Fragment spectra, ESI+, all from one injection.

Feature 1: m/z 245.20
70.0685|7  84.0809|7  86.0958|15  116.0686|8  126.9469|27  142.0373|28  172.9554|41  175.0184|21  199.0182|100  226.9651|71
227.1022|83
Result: Reads as inorganic or metal-containing ion. This scan alone may not settle the call. Eluted at 101 s.

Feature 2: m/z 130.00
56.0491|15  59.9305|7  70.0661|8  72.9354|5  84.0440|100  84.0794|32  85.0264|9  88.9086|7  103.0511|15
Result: Reads as inorganic or metal-containing ion. This scan alone may not settle the call. Eluted at 100 s.

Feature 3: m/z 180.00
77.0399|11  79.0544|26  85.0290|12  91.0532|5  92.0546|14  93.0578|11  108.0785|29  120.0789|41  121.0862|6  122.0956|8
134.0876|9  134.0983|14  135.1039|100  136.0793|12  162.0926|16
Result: Reads as inorganic or metal-containing ion. This scan alone may not settle the call. Eluted at 100 s.

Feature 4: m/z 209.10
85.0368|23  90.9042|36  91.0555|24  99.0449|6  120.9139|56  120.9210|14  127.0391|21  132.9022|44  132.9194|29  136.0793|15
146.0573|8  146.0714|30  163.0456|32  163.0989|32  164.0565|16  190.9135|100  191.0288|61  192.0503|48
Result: Reads as inorganic or metal-containing ion. This scan alone may not settle the call. Eluted at 101 s.

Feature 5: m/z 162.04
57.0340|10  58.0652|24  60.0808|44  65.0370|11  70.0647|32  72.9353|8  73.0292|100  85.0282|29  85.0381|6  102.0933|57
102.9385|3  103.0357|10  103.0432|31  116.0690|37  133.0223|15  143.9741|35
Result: By mass alone: 85.0282 C4H5O2+, 58.0652 C3H8N+. Commonly read as 85.0282 (the acylcarnitine marker), though other structures fit. No confident formula. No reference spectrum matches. Eluted at 101 s.

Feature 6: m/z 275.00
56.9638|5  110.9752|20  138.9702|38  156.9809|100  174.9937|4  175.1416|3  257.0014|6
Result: Reads as inorganic or metal-containing ion. Eluted at 101 s.

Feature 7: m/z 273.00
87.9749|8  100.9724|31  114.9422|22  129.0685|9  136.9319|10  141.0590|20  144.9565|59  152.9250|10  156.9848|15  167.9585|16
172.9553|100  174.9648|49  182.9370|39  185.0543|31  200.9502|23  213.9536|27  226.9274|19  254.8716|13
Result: Reads as inorganic or metal-containing ion. This scan alone may not settle the call. Eluted at 101 s.

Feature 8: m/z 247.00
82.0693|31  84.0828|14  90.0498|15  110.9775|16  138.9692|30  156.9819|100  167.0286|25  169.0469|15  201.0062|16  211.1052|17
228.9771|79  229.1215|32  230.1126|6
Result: Reads as inorganic or metal-containing ion. Eluted at 101 s.

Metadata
Organism or sample type: Mus musculus
MS platform: ABI Sciex 5600 TripleTOF
This injection: genotype: Ahr heterozygous (Ahr+/-); treatment: none (chow diet); material: serum; chromatography: Reversed phase; ACQUITY UPLC BEH C18 (100 x 2.1mm,1.7um)
Study: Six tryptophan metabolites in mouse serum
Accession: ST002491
